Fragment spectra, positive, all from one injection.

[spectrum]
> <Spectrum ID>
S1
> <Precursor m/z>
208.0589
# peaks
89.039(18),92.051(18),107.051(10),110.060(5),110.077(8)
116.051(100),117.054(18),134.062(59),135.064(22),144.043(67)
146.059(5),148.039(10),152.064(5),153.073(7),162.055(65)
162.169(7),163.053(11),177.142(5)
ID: The ion is C10H10NO4+. This ion alone may not settle the call. Eluted at 2.9 min.

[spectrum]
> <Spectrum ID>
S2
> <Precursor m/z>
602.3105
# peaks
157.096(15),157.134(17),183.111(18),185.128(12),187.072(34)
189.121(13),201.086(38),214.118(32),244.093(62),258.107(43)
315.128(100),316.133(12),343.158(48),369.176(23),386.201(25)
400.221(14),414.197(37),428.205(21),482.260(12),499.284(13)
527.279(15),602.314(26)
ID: Ion C25H44N7O10+, likely [M+H]+ of C25H43N7O10; structure open. (p = 0.90). Eluted at 2.9 min.

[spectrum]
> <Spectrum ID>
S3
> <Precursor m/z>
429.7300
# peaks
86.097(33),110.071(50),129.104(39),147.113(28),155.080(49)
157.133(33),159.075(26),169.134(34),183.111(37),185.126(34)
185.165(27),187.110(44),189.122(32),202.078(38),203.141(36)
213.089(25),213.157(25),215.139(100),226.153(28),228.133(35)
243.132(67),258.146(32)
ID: Low-mass fragments fit 147.113 C6H15N2O2+, 86.097 C5H12N+. Commonly read as 86.097 (leucine or isoleucine immonium), though other structures fit. Eluted at 2.9 min.

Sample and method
Sample origin: Mus musculus
Instrument: maXis 4G
This injection: treatment: vehicle; extract: methanol-water (7:3); material: ileum
Dataset: Bile acids gavage experiment
Keywords: bile acids, mice
MassIVE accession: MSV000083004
